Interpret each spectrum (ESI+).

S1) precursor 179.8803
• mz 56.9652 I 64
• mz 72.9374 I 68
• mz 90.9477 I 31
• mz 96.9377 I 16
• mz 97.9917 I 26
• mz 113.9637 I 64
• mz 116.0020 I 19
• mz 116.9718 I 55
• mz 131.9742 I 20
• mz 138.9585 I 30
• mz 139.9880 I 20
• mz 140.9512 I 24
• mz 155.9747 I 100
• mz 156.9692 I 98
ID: Reads as inorganic or metal-containing ion. Confidence 0.80. tR 12.2 min.

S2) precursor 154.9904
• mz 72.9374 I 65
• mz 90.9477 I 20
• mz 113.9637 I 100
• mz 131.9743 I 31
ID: Reads as inorganic or metal-containing ion. Confidence 0.80. tR 12.3 min.

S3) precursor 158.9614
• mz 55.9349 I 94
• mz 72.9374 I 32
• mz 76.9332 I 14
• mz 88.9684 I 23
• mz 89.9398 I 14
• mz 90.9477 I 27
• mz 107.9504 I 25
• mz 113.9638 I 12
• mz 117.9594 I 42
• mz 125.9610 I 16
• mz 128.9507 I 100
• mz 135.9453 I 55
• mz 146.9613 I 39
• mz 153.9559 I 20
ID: Reads as inorganic or metal-containing ion. Confidence 0.80. tR 12.2 min.

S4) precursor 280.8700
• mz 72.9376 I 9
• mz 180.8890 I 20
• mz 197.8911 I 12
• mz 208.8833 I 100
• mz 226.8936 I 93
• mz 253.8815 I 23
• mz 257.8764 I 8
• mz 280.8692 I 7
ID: Reads as inorganic or metal-containing ion. Confidence 0.80. tR 12.5 min.

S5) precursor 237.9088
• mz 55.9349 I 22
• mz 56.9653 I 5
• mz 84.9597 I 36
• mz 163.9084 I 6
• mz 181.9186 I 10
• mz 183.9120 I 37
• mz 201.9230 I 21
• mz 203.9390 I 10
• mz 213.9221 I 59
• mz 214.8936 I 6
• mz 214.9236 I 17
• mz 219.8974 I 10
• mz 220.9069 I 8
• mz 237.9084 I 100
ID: Reads as inorganic or metal-containing ion. Confidence 0.80. tR 12.2 min.

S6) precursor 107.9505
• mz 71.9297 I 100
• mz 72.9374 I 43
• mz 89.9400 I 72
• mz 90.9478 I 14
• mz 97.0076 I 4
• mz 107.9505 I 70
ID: Reads as inorganic or metal-containing ion. Confidence 0.80. tR 12.4 min.

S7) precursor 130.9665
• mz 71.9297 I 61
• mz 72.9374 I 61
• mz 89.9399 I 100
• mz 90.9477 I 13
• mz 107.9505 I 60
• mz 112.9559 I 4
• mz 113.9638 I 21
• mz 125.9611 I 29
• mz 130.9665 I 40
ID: Reads as inorganic or metal-containing ion. Confidence 0.80. tR 12.3 min.

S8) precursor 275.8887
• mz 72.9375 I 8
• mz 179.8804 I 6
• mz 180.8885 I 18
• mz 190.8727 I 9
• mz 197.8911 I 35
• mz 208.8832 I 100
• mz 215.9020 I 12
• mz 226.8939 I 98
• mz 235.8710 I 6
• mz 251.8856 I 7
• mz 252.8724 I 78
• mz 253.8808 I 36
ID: Reads as inorganic or metal-containing ion. Confidence 0.80. tR 12.4 min.

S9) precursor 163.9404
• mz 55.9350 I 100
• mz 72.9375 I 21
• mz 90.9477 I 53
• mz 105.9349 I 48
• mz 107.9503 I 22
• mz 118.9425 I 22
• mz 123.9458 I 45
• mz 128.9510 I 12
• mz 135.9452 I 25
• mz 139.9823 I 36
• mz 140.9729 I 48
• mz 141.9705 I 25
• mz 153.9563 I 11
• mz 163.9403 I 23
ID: Reads as inorganic or metal-containing ion. Confidence 0.80. tR 12.4 min.

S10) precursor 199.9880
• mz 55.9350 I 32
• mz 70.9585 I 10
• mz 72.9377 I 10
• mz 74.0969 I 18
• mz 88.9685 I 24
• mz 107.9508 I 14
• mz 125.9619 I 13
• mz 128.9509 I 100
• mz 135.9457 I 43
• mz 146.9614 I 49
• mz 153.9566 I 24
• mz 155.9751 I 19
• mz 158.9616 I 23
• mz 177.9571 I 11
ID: Reads as inorganic or metal-containing ion. Confidence 0.80. tR 12.4 min.

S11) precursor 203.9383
• mz 62.8899 I 3
• mz 70.9996 I 3
• mz 105.1034 I 3
• mz 180.8885 I 13
• mz 185.9280 I 37 label C4H3Cl3NO+ (loss of H2O)
• mz 203.9383 I 100 label C4H5Cl3NO2+ (precursor)
ID: Tentative composition C4H5Cl3NO2+. Confidence 0.78. tR 12.4 min.
Possible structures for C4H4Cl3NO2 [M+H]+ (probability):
  5-(trichloromethyl)-4H-1,2-oxazol-5-ol, OC1(C(Cl)(Cl)Cl)CC=NO1 0.12
  other 0.88

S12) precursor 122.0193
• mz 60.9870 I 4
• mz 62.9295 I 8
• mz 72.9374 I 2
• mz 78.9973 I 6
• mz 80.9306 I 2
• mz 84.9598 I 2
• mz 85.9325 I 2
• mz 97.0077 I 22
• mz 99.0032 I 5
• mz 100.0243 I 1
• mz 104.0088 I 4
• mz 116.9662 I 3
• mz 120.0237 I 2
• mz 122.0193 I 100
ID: Reads as inorganic or metal-containing ion. A better scan would help confirm this. Confidence 0.78. tR 12.3 min.

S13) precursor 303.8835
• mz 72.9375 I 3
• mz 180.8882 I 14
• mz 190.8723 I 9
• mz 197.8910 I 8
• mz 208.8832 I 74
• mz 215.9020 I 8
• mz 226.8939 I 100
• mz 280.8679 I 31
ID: Reads as inorganic or metal-containing ion. Confidence 0.80. tR 12.4 min.

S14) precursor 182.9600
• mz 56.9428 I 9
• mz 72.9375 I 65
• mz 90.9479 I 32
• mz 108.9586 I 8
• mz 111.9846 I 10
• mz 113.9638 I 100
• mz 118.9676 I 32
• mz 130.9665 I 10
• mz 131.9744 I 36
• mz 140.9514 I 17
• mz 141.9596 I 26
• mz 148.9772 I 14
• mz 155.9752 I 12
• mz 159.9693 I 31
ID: Reads as inorganic or metal-containing ion. Confidence 0.80. tR 12.4 min.

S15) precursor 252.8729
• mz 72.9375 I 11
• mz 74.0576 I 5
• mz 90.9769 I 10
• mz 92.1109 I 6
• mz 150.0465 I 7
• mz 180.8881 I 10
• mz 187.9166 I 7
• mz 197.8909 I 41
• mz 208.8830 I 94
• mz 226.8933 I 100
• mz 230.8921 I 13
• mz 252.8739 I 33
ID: Reads as inorganic or metal-containing ion. Confidence 0.80. tR 12.3 min.

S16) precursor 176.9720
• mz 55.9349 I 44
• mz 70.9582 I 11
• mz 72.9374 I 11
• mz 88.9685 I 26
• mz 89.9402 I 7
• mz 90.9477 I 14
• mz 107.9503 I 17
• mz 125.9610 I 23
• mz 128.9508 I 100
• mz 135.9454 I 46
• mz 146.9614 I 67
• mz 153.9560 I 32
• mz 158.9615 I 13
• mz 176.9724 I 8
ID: Reads as inorganic or metal-containing ion. Confidence 0.80. tR 12.4 min.

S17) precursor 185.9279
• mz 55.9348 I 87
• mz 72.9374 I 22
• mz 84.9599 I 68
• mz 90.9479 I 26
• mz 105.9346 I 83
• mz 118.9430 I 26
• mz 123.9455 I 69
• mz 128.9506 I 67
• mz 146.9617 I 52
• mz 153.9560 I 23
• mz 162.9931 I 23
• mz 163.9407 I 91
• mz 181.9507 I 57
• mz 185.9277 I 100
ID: Reads as inorganic or metal-containing ion. Confidence 0.80. tR 12.3 min.

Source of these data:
Species: Mus musculus
Acquired on: Q Exactive
Preparation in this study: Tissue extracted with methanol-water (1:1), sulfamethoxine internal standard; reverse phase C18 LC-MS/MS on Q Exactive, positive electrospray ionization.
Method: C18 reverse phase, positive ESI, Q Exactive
Sex: female
Extract: methanol-water (1:1)
Project: ABX 3D Mouse Plates 17-21
Repository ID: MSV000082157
